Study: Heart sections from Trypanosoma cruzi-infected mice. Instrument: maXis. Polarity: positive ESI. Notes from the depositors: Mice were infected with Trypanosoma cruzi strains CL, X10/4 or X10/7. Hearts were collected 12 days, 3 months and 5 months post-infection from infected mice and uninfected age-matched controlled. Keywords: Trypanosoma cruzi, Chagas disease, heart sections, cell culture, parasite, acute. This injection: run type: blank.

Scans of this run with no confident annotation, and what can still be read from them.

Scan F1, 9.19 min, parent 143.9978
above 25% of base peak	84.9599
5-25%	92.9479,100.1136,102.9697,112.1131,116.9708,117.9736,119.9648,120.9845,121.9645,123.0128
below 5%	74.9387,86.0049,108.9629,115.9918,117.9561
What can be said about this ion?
Likely inorganic or metal-containing ion.

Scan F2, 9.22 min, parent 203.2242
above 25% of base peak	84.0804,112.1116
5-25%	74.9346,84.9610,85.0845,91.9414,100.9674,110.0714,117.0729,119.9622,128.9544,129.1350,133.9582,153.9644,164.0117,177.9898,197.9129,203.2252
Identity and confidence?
[M+H]+ of C10H26N4; a weak lead is Spermine, NCCCNCCCCNCCCN or something close to it.

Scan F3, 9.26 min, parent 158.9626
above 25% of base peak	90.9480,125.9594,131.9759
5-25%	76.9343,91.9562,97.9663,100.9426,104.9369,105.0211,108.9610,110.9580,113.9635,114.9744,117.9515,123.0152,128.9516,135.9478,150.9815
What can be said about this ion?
Likely inorganic or metal-containing ion. A better scan would help confirm this.

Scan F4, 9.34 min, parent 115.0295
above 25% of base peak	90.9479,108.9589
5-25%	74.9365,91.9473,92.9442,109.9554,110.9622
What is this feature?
Likely inorganic or metal-containing ion. A better scan would help confirm this.

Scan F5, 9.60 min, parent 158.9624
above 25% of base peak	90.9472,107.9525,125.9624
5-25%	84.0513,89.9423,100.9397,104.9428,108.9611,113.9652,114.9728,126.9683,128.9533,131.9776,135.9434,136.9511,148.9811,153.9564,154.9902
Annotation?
Likely inorganic or metal-containing ion.

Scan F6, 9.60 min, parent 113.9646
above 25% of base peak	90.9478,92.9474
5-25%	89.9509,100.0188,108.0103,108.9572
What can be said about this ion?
Likely inorganic or metal-containing ion. A better scan would help confirm this.

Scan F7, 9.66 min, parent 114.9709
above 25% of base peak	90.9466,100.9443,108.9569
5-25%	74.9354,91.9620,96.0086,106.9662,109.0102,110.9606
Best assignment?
Likely inorganic or metal-containing ion. A better scan would help confirm this.

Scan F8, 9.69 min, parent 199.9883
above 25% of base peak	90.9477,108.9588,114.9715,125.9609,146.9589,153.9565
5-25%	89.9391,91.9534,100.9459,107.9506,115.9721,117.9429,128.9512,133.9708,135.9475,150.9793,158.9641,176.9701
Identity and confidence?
Likely inorganic or metal-containing ion.

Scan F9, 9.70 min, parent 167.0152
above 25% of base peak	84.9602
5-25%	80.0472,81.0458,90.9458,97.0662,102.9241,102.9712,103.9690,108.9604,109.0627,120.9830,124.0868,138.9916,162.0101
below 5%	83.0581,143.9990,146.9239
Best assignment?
Likely inorganic or metal-containing ion.

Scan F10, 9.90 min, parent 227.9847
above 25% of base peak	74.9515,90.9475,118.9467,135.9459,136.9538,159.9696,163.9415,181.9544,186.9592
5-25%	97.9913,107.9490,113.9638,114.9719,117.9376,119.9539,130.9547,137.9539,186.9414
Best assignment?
Likely inorganic or metal-containing ion.

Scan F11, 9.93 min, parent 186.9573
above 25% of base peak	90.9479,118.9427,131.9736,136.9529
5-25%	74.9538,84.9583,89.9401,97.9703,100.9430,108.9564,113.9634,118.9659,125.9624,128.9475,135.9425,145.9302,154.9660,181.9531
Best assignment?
Likely inorganic or metal-containing ion.

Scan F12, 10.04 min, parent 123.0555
above 25% of base peak	80.0487 [C5H6N+ loss of HNCO],96.0455 [C5H6NO+ loss of HCN],123.0549 [precursor]
5-25%	78.0338 [C5H4N+ loss of CH3NO]
below 5%	79.0452,80.9925,81.0482,90.9492,95.0591,97.0402,105.0407,106.0245,121.0376
Annotation?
[M+H]+ of C6H6N2O, probably Nicotinamide, NC(=O)c1cccnc1. Likely class: Pyridines and derivatives.
Candidates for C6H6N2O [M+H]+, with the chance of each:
Nicotinamide, NC(=O)c1cccnc1: 0.89
other: 0.11

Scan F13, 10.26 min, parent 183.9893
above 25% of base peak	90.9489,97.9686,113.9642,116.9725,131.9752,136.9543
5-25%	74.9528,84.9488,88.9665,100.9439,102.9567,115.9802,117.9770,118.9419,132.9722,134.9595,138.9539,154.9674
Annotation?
Likely inorganic or metal-containing ion.

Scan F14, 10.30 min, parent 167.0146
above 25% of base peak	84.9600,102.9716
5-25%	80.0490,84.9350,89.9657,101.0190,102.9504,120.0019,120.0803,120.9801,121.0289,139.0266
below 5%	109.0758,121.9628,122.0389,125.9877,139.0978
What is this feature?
Likely inorganic or metal-containing ion.

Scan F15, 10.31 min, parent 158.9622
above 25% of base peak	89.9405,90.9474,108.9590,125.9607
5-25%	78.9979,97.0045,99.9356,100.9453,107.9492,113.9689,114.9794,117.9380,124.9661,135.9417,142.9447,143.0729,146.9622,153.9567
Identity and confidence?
Likely inorganic or metal-containing ion.

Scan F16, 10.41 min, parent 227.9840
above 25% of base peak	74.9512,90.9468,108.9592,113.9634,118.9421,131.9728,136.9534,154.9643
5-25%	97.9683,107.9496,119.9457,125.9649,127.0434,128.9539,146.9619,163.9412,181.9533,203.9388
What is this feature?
Likely inorganic or metal-containing ion. A better scan would help confirm this.

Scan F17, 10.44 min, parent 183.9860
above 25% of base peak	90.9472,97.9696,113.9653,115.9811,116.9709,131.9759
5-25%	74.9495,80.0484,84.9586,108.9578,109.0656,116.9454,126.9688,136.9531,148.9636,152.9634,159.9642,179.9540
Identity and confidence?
Likely inorganic or metal-containing ion.

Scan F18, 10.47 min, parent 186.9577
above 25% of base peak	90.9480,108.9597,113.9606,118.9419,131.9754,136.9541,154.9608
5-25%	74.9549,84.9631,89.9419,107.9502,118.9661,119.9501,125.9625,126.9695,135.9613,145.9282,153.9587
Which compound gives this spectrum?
Likely inorganic or metal-containing ion.

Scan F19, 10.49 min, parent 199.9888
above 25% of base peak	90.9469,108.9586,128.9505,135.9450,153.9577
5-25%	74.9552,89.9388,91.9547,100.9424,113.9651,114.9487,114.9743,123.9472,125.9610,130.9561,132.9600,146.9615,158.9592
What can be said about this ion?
Likely inorganic or metal-containing ion.
